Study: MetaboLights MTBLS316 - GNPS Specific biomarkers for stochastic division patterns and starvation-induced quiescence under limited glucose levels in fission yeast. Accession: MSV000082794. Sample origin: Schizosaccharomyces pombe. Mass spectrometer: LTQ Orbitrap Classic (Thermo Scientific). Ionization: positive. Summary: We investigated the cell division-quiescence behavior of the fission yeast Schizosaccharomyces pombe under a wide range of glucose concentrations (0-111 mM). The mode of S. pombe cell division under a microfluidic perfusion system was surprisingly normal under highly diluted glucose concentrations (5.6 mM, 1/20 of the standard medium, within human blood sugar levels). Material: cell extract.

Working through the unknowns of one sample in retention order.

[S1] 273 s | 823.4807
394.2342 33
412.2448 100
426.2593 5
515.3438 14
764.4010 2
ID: Best ion formula, uncertain: C36H77N2O14P2+. This ion alone may not settle the call. Estimated probability 0.57.
Peak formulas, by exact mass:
  m/z 426.2593 C19H41NO7P+

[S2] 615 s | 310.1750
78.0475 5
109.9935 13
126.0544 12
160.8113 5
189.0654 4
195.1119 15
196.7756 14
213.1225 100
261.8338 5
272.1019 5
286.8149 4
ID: Tentative formulas, best first: C15H24N3O4+ (46% of fragment height).

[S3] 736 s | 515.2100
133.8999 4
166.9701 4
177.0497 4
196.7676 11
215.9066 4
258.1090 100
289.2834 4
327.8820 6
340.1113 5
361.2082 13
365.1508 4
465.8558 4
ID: Possibly a dimer of the ion at 258.1090. Tentative formulas, best first: C21H37N2NaO9P+ (67% of fragment height).

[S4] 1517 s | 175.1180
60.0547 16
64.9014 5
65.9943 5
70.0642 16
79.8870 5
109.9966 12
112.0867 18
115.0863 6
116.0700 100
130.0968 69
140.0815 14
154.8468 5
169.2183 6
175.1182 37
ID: [M+H]+ of C6H14N4O2; best candidate, uncertain: Arginine, NC(N)=NCCCC(N)C(=O)O. Likely class: Carboxylic acids and derivatives. Estimated probability 0.58.
Chance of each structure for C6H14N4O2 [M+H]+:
  Arginine, NC(N)=NCCCC(N)C(=O)O: 0.58
  [1-amino-4-(diaminomethylideneamino)butyl] formate, NC(N)=NCCCC(N)OC=O: 0.04
  3-amino-5-(diaminomethylideneamino)pentanoic acid, N=C(N)NCCC(N)CC(=O)O: 0.03
  something else: 0.35
Peak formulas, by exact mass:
  m/z 175.1182 C6H15N4O2+ precursor
  m/z 140.0815 C6H10N3O+ (loss of H2O + NH3)
  m/z 130.0968 C5H12N3O+ (loss of CH3NO)
  m/z 116.0700 C5H10NO2+ (loss of CH5N3)
  m/z 115.0863 C5H11N2O+ (loss of CH4N2O)
  m/z 112.0867 C5H10N3+ (loss of CH5NO2)
  m/z 70.0642 C4H8N+
